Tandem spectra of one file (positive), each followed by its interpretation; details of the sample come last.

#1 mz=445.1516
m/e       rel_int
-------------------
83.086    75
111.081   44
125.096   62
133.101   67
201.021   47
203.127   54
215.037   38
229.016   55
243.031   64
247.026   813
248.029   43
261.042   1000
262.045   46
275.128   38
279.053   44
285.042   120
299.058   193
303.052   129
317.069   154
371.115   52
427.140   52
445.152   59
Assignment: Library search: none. Tentative formulas, best first: C20H29O9S+, score 0.21. Small ions: 133.101 C10H13+, 125.096 C8H13O+, 83.086 C6H11+. Observed at 4.1 min.

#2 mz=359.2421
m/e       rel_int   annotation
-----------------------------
55.055    519       C4H7+
57.034    35
67.055    190       C5H7+
69.034    65        C4H5O+
69.070    121       C5H9+
79.054    379       C6H7+
81.070    188       C6H9+
83.049    58        C5H7O+
83.086    330       C6H11+
95.086    43        C7H11+
97.101    1000      C7H13+
98.105    36
105.034   24
107.086   399       C8H11+
123.081   35
125.096   893       C8H13O+
137.060   174       C8H9O2+
143.107   191       C8H15O2+
145.102   36
199.133   95        C11H19O3+
217.143   75        C11H21O4+
359.243   197       C19H35O6+ (precursor)
Assignment: Ion formula probably C19H35O6+. Another ion of the same compound would help confirm this. Estimated probability 0.62. Observed at 4.1 min.

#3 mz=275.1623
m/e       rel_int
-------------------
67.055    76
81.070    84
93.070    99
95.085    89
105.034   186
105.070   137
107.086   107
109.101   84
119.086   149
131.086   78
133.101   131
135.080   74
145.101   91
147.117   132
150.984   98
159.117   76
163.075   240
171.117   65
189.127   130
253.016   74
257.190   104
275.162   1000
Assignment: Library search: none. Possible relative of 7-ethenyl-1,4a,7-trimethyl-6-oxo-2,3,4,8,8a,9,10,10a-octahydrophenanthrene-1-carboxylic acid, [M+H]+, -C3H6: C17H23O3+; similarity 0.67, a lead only. No confident formula. Small ions: 171.117 C13H15+, 147.117 C11H15+, 145.101 C11H13+, 133.101 C10H13+, 119.086 C9H11+, 109.101 C8H13+, 107.086 C8H11+, 105.070 C8H9+, 95.085 C7H11+, 93.070 C7H9+, 81.070 C6H9+, 67.055 C5H7+. Observed at 4.2 min.

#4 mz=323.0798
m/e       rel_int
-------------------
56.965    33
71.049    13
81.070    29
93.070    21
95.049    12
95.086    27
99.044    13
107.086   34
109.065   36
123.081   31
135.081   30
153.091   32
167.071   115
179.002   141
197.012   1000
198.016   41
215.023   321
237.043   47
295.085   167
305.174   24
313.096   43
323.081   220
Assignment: Reads as metal adduct ion. Estimated probability 0.71. Observed at 4.2 min.

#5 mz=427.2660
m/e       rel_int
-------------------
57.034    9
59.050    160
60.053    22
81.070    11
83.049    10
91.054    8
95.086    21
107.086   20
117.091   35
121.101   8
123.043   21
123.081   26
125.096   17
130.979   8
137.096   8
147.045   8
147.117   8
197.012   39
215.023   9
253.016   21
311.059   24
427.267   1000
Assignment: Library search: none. No confident formula. Small ions: 147.117 C11H15+, 125.096 C8H13O+, 123.081 C8H11O+, 121.101 C9H13+, 107.086 C8H11+, 95.086 C7H11+, 83.049 C5H7O+, 81.070 C6H9+, 59.050 C3H7O+, 57.034 C3H5O+. Observed at 4.2 min.

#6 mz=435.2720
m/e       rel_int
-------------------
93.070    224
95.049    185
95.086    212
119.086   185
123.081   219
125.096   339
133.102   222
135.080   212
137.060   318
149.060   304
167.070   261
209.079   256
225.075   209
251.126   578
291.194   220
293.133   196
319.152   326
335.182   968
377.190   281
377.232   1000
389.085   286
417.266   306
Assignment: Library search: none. Tentative formulas, best first: C23H40NaO6+, score 0.11. Small ions: 133.102 C10H13+, 125.096 C8H13O+, 123.081 C8H11O+, 119.086 C9H11+, 95.086 C7H11+, 95.049 C6H7O+, 93.070 C7H9+. Observed at 4.2 min.

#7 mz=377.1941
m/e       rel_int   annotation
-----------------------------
71.049    114       C4H7O+
81.070    115       C6H9+
83.086    99        C6H11+
93.070    112       C7H9+
95.086    103       C7H11+
97.101    133       C7H13+
99.044    158       C5H7O2+
107.086   190       C8H11+
109.065   115       C7H9O+
109.101   112       C8H13+
111.081   106       C7H11O+
119.086   106       C9H11+
121.101   122       C9H13+
123.081   141       C8H11O+
125.096   329       C8H13O+
127.112   333       C8H15O+
147.117   108       C11H15+
149.096   181       C10H13O+
155.107   174       C9H15O2+
163.112   110       C11H15O+
209.117   147       C12H17O3+
377.194   1000      C19H30NaO6+ (precursor)
Assignment: Ion formula probably C19H30NaO6+. Another ion of the same compound would help confirm this. Estimated probability 0.72. Observed at 4.2 min.

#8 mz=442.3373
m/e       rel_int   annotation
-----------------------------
57.034    74        C3H5O+
59.050    1000      C3H7O+
93.070    23
95.086    10
97.101    13
99.080    24
105.033   24
107.086   27
109.101   14
115.075   21
117.091   375       C6H13O2+
123.080   12
125.096   28
149.060   27
151.076   11
153.091   21
175.133   107       C9H19O3+
233.175   32
311.058   11
Assignment: Likely PPG (7), CC(O)COC(C)COC(C)COC(C)COC(C)COC(C)COC(C)CO (C21H44O8, [M+NH4]+). Estimated probability 0.85. Observed at 4.2 min.
Structure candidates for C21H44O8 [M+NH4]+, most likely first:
  PPG (7), CC(O)COC(C)COC(C)COC(C)COC(C)COC(C)COC(C)CO: 0.85
  CC(O)COCC(C)OCC(C)OCC(C)OCC(C)OCC(C)OCC(C)O: 0.03
  other: 0.12

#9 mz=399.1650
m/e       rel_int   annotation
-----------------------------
79.055    23
81.070    76        C6H9+
83.086    24
89.060    197       C4H9O2+
93.070    23
97.101    26
99.044    118       C5H7O2+
101.023   25
105.034   155       C7H5O+
107.086   25
109.065   48        C7H9O+
125.096   49        C8H13O+
145.050   25
148.990   22
149.060   1000      C9H9O2+
150.063   64
179.002   121
193.086   85        C11H13O3+
197.012   824
215.022   276
233.102   54        C10H17O6+
295.085   99
Assignment: C19H27O9+; most likely C19H26O9 as [M+H]+. No structure assigned. This scan alone may not settle the call. Estimated probability 0.87. Observed at 4.2 min.
Structure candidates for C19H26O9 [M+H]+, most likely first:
  O=C(CCC(=O)OCCOCCOC(=O)c1ccccc1)OCCOCCO (in silico): 0.10
  O=C(O)CCC(=O)OCCOCCOCCOCCOC(=O)c1ccccc1 (in silico): 0.03
  other: 0.87

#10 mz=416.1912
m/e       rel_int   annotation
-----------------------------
83.086    152       C6H11+
89.060    277       C4H9O2+
99.044    73        C5H7O2+
105.034   211       C7H5O+
107.086   70        C8H11+
111.081   96        C7H11O+
125.096   109       C8H13O+
130.979   211
148.989   138
149.060   1000      C9H9O2+
150.984   117
167.070   368       C9H11O3+
173.060   75        C11H9O2+
181.050   230       C9H9O4+
191.071   124       C11H11O3+
193.086   71        C11H13O3+
233.103   68        C10H17O6+
235.005   114
253.015   177
254.018   70
311.057   274
312.061   158
Assignment: C19H30NO9+; most likely C19H26O9 as [M+NH4]+. No structure assigned. Class: Benzene and substituted derivatives. This scan alone may not settle the call. Estimated probability 0.87. Observed at 4.2 min.

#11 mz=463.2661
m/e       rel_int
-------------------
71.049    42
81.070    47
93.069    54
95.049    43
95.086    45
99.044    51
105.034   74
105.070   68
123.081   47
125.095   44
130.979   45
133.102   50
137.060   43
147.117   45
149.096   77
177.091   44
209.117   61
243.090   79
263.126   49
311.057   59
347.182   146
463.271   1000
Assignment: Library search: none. No confident formula. Small ions: 147.117 C11H15+, 133.102 C10H13+, 123.081 C8H11O+, 105.070 C8H9+, 99.044 C5H7O2+, 95.086 C7H11+, 95.049 C6H7O+, 93.069 C7H9+, 81.070 C6H9+, 71.049 C4H7O+. Observed at 4.2 min.

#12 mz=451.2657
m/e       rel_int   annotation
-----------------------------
99.044    33        C5H7O2+
105.033   17
107.086   30        C8H11+
123.081   33        C8H11O+
125.096   19
151.074   50        C7H12NaO2+
165.089   19
207.099   17
225.110   16
235.095   36        C11H16NaO4+
249.147   29
251.126   109       C12H20NaO4+
291.157   29
309.166   61
311.058   29
335.183   752       C17H28NaO5+
336.188   51
349.200   41
377.194   96        C19H30NaO6+ (loss of C4H10O)
393.225   234       C20H34NaO6+ (loss of C3H6O)
433.259   40
451.269   1000      C23H40NaO7+ (precursor)
Assignment: C23H40NaO7+; most likely C23H40O7 as [M+Na]+. No structure assigned. This scan alone may not settle the call. Estimated probability 0.81. Observed at 4.2 min.

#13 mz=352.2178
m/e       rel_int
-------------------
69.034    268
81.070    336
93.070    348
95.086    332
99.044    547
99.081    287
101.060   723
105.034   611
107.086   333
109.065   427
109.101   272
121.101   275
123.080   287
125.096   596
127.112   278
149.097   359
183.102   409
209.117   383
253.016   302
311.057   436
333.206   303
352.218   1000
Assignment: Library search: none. No confident formula. Small ions: 149.097 C10H13O+, 127.112 C8H15O+, 125.096 C8H13O+, 123.080 C8H11O+, 121.101 C9H13+, 109.101 C8H13+, 109.065 C7H9O+, 107.086 C8H11+, 101.060 C5H9O2+, 99.081 C6H11O+, 99.044 C5H7O2+, 95.086 C7H11+, 93.070 C7H9+, 81.070 C6H9+, 69.034 C4H5O+. Observed at 4.2 min.

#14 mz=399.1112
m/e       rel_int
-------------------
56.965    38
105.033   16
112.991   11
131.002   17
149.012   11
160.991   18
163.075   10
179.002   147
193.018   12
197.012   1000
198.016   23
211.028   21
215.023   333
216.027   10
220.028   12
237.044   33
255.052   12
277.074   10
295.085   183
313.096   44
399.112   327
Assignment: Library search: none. Tentative formulas, best first: C18H23O8S+, score 0.19. Observed at 4.2 min.

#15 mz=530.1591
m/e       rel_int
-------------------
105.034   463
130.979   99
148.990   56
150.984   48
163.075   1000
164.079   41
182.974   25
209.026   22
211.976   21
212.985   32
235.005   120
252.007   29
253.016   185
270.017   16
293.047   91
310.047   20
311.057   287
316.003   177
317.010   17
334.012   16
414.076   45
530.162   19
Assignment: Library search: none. Tentative formulas, best first: C25H28N3O8S+, score 0.09. Observed at 4.2 min.

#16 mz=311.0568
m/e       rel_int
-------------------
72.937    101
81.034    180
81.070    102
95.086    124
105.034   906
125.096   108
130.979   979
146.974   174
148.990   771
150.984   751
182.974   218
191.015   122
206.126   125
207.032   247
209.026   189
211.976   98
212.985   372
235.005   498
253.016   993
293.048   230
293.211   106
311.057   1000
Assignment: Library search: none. No confident formula. Mass differences fit H2O to 293.048. Small ions: 125.096 C8H13O+, 95.086 C7H11+, 81.070 C6H9+, 81.034 C5H5O+. Observed at 4.2 min.

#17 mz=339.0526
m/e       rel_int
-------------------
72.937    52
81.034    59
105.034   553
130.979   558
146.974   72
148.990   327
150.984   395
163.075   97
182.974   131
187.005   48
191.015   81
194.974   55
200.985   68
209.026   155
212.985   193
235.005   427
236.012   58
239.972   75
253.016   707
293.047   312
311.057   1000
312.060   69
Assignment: Likely iron adduct ion: FeC14H19O6+. Estimated probability 0.56. Observed at 4.3 min.

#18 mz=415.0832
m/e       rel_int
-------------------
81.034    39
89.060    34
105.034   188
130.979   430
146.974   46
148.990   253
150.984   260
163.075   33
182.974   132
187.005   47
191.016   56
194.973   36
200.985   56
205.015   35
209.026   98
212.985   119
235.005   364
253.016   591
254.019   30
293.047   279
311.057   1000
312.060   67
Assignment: Likely iron adduct ion: FeC17H26NO5Cl+. Estimated probability 0.63. Observed at 4.3 min.

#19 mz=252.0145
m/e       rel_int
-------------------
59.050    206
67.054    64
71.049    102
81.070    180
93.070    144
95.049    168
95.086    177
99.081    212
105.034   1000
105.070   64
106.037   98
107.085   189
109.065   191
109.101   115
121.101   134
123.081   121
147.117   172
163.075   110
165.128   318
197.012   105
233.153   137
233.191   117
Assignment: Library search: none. No confident formula. Observed at 4.3 min.

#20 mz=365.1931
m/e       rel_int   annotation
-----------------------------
81.070    57        C6H9+
95.049    43        C6H7O+
95.086    52        C7H11+
99.044    46        C5H7O2+
105.034   115       C7H5O+
107.086   89        C8H11+
111.081   43        C7H11O+
119.086   44        C9H11+
121.101   50        C9H13+
123.081   105       C8H11O+
125.096   48        C8H13O+
127.112   91        C8H15O+
135.081   92        C9H11O+
149.096   53        C10H13O+
167.070   109       C9H11O3+
197.012   208
215.022   46
277.144   146       C16H21O4+ (loss of C2H9NaO2)
295.086   52
323.080   58
347.222   47
365.194   1000      C18H30NaO6+ (precursor)
Assignment: Ion formula probably C18H30NaO6+. This scan alone may not settle the call. Estimated probability 0.81. Observed at 4.3 min.

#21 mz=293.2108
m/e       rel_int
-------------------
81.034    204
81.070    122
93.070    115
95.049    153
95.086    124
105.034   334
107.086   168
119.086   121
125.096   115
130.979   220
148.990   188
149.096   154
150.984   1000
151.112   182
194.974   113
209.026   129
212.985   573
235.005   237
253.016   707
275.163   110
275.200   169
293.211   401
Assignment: Ion formula C18H29O3+; adduct and structure open. This scan alone may not settle the call. Observed at 4.3 min.

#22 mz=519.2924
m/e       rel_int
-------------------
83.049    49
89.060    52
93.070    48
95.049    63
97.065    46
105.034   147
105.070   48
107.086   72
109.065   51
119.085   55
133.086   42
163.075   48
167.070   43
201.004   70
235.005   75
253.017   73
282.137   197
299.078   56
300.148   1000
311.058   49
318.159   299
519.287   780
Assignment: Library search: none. No confident formula. Small ions: 119.085 C9H11+, 109.065 C7H9O+, 107.086 C8H11+, 89.060 C4H9O2+. Observed at 4.3 min.

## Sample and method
MS platform: Q Exactive
Study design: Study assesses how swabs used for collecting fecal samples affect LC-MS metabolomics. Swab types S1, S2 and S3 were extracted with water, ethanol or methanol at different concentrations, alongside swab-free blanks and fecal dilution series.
Method: C18 RP-UHPLC Q Exactive positive
Run type: blank
Project: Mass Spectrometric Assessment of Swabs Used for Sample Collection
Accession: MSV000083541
